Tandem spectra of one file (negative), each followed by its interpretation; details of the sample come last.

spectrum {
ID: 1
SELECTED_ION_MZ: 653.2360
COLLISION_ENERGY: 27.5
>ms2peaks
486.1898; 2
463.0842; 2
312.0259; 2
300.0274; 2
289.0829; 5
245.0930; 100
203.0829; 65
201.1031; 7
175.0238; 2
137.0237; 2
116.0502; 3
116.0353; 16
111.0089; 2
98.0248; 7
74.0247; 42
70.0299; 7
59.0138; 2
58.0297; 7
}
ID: By mass alone: 116.0353 C4H6NO3-, 98.0248 C4H4NO2-, 74.0247 C2H4NO2-, 70.0299 C3H4NO-, 58.0297 C2H4NO-. Commonly read as 74.0247 (glycinate), though other structures fit. Formula: undetermined. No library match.

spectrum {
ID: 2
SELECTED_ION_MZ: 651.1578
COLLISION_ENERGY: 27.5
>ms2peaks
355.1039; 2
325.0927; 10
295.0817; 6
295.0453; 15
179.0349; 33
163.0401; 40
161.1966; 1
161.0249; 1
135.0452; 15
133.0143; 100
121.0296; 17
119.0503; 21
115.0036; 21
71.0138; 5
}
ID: Formula candidates: C29H31O17- (score 0.77, explains 98%). Top candidate: [M-H]- of C29H32O17. Under C29H31O17-: fragment formulas: 325.0927 C15H17O8-, 295.0817 C14H15O7-, 295.0453 C13H11O8-, 179.0349 C9H7O4-, 163.0401 C9H7O3-, 135.0452 C8H7O2-, 133.0143 C4H5O5-, 121.0296 C7H5O2-, 119.0503 C8H7O-, 115.0036 C4H3O4-, 71.0138 C3H3O2-. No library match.

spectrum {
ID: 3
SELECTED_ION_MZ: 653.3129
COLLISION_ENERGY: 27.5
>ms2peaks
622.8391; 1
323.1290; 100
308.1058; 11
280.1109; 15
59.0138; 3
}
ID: Formula candidates: C40H45O8- (score 0.34, explains 95%). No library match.

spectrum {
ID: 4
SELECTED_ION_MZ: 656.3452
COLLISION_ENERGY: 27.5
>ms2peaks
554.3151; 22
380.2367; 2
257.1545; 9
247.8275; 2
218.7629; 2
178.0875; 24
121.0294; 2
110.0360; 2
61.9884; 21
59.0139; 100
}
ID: By mass alone: 59.0139 C2H3O2-. Formula: undetermined. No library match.

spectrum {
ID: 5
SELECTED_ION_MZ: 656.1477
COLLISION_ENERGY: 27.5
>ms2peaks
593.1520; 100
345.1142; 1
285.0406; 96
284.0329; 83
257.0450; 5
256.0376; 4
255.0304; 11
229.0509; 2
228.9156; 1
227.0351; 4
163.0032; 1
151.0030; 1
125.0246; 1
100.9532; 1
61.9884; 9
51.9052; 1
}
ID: Formula candidates: C27H30NO18- (score 0.78, explains 90%); C28H34NO13S2- (score 0.20, explains 90%). Top candidate: [M-H]- of C27H31NO18. Under C27H30NO18-: assigned ions: 285.0406 C15H9O6-, 257.0450 C14H9O5-, 227.0351 C13H7O4-. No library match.

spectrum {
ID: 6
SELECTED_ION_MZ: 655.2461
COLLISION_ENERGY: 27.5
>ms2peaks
279.1086; 100 [C11H19O8-]
208.0977; 2
161.0454; 2
153.0556; 1
131.0345; 1
123.0451; 1
119.0349; 19 [C4H7O4-]
117.0555; 1
113.0245; 17 [C5H5O3-]
101.0244; 25 [C4H5O3-]
96.9695; 3
96.9600; 2
89.0244; 44 [C3H5O3-]
85.0296; 3
78.9592; 2
72.9930; 2
71.0138; 29 [C3H3O2-]
59.0138; 47 [C2H3O2-]
}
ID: Ion C27H43O18-, likely [M-H]- of C27H44O18; structure open.

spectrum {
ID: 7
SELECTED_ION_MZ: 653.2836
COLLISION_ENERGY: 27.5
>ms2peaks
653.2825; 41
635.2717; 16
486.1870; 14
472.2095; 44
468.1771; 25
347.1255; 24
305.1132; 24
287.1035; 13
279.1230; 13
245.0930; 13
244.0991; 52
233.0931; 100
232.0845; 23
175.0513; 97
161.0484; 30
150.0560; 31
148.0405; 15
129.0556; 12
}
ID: By mass alone: 129.0556 C6H9O3-. Formula: undetermined. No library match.

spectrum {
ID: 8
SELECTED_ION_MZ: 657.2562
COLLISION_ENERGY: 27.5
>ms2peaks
657.2568; 10 [precursor]
615.2458; 2
493.2083; 3
451.1978; 16 [C23H31O9-]
431.2088; 3
429.1422; 1
387.1301; 2
319.1551; 12 [C18H23O5-]
301.1451; 2
283.1338; 1
271.1356; 1
201.1287; 3
149.0466; 1
121.0295; 100 [C7H5O2-]
89.0244; 8 [C3H5O3-]
71.0138; 8 [C3H3O2-]
59.0139; 12 [C2H3O2-]
}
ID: Ion C34H41O13-, likely [M-H]- of C34H42O13; structure open.

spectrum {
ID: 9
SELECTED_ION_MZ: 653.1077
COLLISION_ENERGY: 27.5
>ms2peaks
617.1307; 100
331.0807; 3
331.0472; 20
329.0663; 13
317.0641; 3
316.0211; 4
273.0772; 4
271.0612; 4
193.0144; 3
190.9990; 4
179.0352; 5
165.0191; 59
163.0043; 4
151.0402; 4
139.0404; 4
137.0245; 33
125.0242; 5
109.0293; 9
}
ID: Losses from the precursor: HCl to 617.1307. By mass alone: 165.0191 C8H5O4-, 109.0293 C6H5O2-. Formula: undetermined. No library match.

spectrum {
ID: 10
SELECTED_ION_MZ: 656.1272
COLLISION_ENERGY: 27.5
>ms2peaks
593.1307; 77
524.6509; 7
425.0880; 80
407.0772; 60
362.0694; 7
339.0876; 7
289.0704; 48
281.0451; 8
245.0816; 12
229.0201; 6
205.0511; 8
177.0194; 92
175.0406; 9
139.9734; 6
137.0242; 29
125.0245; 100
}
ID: By mass alone: 137.0242 C7H5O3-, 125.0245 C6H5O3-. Commonly read as 137.0242 (hydroxybenzoate), though other structures fit. Formula: undetermined. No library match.

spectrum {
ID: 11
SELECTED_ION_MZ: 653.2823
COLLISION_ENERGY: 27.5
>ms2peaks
184.7843; 1
140.3725; 1
98.1602; 1
59.0138; 100 [C2H3O2-]
}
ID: Tentative composition C32H45O14-.
Structure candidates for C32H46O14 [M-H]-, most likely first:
CC(=O)OCC1C(OC(C)=O)CC(OC(C)=O)C2(C)C(OC(C)=O)C(OC(C)=O)C3=C(C)C(OC(C)=O)CC3(C(C)(C)O)C(O)C12 0.10
not listed 0.90

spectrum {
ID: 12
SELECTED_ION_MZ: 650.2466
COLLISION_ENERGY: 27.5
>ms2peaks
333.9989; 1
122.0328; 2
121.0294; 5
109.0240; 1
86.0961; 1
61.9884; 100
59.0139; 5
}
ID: Formula candidates: C31H40NO14- (score 0.55, explains 82%). Under C31H40NO14-: fragment formulas: 121.0294 C7H5O2-, 59.0139 C2H3O2-. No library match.

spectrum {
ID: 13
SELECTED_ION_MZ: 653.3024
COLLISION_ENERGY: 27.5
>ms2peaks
653.3024; 63 [precursor]
447.1333; 13 [C19H29O8P2-]
385.1790; 3
355.1687; 4
285.1257; 8 [C14H22O4P-]
149.0007; 1
78.9591; 100 [O3P-]
}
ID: Tentative composition C33H51O9P2-.

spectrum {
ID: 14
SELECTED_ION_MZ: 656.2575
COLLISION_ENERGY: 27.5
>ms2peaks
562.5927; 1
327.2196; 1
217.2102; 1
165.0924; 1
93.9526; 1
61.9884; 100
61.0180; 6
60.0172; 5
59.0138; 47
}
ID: By mass alone: 59.0138 C2H3O2-. Formula candidates: C30H42NO15- (score 0.28, explains 68%). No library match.

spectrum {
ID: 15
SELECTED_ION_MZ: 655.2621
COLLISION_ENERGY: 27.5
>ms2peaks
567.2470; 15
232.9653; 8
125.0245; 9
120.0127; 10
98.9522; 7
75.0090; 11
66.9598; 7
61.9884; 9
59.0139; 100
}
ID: By mass alone: 125.0245 C6H5O3-, 75.0090 C2H3O3-, 59.0139 C2H3O2-. Formula: undetermined. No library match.

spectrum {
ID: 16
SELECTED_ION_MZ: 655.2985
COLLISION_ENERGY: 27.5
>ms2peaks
331.2263; 2
313.1825; 4
179.0561; 36 [C6H11O6-]
165.0192; 2
161.0456; 5 [C6H9O5-]
143.0347; 5 [C6H7O4-]
119.0347; 31 [C4H7O4-]
113.0243; 25 [C5H5O3-]
101.0243; 28 [C4H5O3-]
89.0244; 65 [C3H5O3-]
85.0294; 4 [C4H5O2-]
82.8742; 2
73.8736; 2
71.0138; 48 [C3H3O2-]
59.0138; 100 [C2H3O2-]
}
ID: Tentative composition C32H47O14-.

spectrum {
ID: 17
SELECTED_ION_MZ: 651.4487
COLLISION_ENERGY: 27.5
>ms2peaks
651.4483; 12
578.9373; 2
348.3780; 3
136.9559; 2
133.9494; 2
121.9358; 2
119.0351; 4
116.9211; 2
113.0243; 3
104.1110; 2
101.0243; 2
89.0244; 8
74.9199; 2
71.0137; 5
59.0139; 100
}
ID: Formula candidates: C37H63O9- (score 0.68, explains 62%). Top candidate: [M-H]- of C37H64O9. Under C37H63O9-: main product ions: 119.0351 C4H7O4-, 89.0244 C3H5O3-, 71.0137 C3H3O2-, 59.0139 C2H3O2-. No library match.

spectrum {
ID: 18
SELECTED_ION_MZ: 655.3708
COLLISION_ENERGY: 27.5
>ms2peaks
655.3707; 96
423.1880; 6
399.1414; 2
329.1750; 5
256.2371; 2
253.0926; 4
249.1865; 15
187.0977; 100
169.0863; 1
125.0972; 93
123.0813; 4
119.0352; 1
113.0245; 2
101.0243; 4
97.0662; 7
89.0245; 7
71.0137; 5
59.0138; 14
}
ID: By mass alone: 125.0972 C8H13O-, 97.0662 C6H9O-, 89.0245 C3H5O3-, 59.0138 C2H3O2-. Formula candidates: C35H51N4O8- (score 0.16, explains 93%). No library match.

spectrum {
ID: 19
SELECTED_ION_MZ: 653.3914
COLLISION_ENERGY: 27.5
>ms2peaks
653.3932; 68 [precursor]
593.3716; 18 [C33H53O9-]
491.3374; 14 [C29H47O6-]
490.3310; 8
476.3133; 3
473.3277; 4 [C29H45O5-]
311.2224; 16 [C18H31O4-]
179.1077; 29 [C11H15O2-]
179.0563; 7 [C6H11O6-]
164.0842; 8
150.0686; 38 [C9H10O2-•]
119.0349; 2
113.0244; 7 [C5H5O3-]
101.0608; 19 [C5H9O2-]
101.0245; 10 [C4H5O3-]
89.0244; 11 [C3H5O3-]
71.0138; 11 [C3H3O2-]
59.0138; 100 [C2H3O2-]
}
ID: Tentative composition C35H57O11-.

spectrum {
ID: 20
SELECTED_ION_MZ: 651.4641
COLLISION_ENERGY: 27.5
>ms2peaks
299.2017; 100 [C20H27O2-]
78.9591; 1
}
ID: Tentative composition C41H63O6-. Likely class: Prenol lipids.

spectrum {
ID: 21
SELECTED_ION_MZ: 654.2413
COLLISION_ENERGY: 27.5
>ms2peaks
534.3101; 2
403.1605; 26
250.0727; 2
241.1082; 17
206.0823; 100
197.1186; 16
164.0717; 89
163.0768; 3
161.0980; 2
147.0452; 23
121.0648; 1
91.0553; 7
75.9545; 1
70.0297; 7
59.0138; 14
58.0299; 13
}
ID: Formula candidates: C30H40NO15- (score 0.76, explains 91%). Under C30H40NO15-: fragments: 403.1605 C18H27O10-, 241.1082 C12H17O5-, 206.0823 C11H12NO3-, 197.1186 C11H17O3-, 164.0717 C9H10NO2-, 147.0452 C9H7O2-, 91.0553 C7H7-, 70.0297 C3H4NO-, 59.0138 C2H3O2-, 58.0299 C2H4NO-. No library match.

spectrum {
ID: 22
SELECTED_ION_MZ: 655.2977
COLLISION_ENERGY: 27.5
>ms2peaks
627.9860; 2
524.6546; 2
484.0515; 2
483.3151; 2
375.0504; 3
179.8680; 1
153.0562; 2
80.8939; 1
59.0139; 100 [C2H3O2-]
}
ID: Tentative composition C32H47O14-.

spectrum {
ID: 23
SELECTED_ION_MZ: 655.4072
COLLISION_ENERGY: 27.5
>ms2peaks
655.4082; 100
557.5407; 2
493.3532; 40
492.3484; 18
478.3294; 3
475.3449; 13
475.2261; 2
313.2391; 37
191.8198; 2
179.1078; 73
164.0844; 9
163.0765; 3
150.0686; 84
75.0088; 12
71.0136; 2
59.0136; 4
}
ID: Losses from the precursor: C6H12O6 to 475.3449. By mass alone: 75.0088 C2H3O3-. Formula candidates: C36H55N4O7- (score 0.09, explains 92%). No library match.

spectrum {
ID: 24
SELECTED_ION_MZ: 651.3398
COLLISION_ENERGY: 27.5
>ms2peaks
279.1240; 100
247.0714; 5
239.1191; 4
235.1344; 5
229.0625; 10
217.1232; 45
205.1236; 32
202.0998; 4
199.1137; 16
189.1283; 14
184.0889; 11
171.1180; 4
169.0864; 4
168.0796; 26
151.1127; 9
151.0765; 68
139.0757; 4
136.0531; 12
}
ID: By mass alone: 151.1127 C10H15O-, 151.0765 C9H11O2-. Formula: undetermined. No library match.

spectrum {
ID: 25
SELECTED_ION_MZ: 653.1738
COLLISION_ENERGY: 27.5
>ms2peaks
653.1738; 92 [precursor]
567.7612; 2
537.4627; 2
395.2032; 2
345.0619; 24 [C17H13O8-]
344.0539; 74 [C17H12O8-•]
330.0395; 23
329.0305; 100 [C16H9O8-]
315.0148; 2
301.0363; 10 [C15H9O7-]
285.0401; 7 [C15H9O6-]
273.0392; 2
177.0193; 2
165.0189; 9 [C8H5O4-]
139.0408; 2
88.9882; 12 [C2HO4-]
60.9930; 2
}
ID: Tentatively COc1cc(-c2oc3cc(O)cc(O)c3c(=O)c2OC2OC(COC3OC(C)C(O)C(O)C3O)C(O)C(O)C2O)cc(OC)c1O or a related isomer (C29H34O17, [M-H]-).
Structure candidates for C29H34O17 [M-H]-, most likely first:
COc1cc(-c2oc3cc(O)cc(O)c3c(=O)c2OC2OC(COC3OC(C)C(O)C(O)C3O)C(O)C(O)C2O)cc(OC)c1O 0.28
not listed 0.72

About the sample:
Study organism: Taxus wallichiana var. chinensis
Mass spectrometer: Q Exactive
Study: Reference metabolome of Taxus wallichiana var. chinensis, several tissues, redundant spectra removed
